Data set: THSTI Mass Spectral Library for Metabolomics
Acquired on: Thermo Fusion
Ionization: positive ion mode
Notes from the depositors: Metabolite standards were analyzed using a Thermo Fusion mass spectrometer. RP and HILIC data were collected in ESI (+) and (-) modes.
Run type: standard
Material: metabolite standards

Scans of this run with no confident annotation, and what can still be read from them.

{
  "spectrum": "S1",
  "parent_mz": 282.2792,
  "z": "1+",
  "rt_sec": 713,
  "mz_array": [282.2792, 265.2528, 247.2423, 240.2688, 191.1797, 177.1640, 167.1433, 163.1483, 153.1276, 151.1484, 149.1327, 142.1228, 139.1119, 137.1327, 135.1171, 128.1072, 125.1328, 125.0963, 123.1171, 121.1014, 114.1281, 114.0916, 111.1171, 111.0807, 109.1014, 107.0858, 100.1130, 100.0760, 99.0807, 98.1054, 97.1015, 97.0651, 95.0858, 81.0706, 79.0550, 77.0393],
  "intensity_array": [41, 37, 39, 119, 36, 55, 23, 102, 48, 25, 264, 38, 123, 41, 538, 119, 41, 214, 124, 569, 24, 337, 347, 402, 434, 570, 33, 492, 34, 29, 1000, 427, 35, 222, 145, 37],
  "label": ["C18H36NO+ (precursor)", "", "", "C16H34N+ (C2H2O lost)", "", "", "", "", "C10H17O+", "", "C11H17+", "", "C9H15O+", "C10H17+", "C10H15+", "C7H14NO+", "C9H17+", "C8H13O+", "C9H15+", "C9H13+", "", "C6H12NO+", "C8H15+", "C7H11O+", "C8H13+", "C8H11+", "", "C5H10NO+", "", "", "C7H13+", "C6H9O+", "", "C6H9+", "C6H7+", ""]
}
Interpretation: Ion C18H36NO+, likely [M+H]+ of C18H35NO; structure open. Class: Fatty Acyls.

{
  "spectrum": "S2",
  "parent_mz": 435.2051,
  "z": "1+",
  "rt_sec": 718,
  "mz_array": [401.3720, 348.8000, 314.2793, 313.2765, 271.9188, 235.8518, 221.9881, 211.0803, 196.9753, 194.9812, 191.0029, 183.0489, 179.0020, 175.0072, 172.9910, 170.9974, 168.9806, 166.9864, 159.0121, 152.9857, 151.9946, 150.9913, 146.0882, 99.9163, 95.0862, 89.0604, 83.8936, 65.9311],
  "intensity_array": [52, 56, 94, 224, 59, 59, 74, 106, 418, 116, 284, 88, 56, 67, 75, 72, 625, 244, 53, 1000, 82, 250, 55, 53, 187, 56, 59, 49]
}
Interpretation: Small ions: 95.0862 C7H11+, 89.0604 C4H9O2+. No confident formula. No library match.

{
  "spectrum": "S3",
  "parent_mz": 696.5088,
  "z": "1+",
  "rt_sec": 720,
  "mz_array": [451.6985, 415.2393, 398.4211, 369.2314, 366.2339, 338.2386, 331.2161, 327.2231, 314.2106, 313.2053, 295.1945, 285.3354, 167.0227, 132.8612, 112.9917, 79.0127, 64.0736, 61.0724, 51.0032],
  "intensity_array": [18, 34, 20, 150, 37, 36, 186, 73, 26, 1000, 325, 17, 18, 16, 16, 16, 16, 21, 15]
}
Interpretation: Tentative formulas, best first: C36H76NO7P2+ (score 0.43, explains 75%). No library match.

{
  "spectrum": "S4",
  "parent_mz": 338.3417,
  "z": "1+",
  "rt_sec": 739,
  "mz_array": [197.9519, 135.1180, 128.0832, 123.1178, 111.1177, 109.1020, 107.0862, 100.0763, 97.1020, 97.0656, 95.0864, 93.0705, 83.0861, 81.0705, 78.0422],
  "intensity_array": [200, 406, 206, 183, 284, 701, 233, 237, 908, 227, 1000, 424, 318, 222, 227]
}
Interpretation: Small ions: 107.0862 C8H11+, 100.0763 C5H10NO+, 93.0705 C7H9+, 83.0861 C6H11+, 81.0705 C6H9+. No confident formula. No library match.
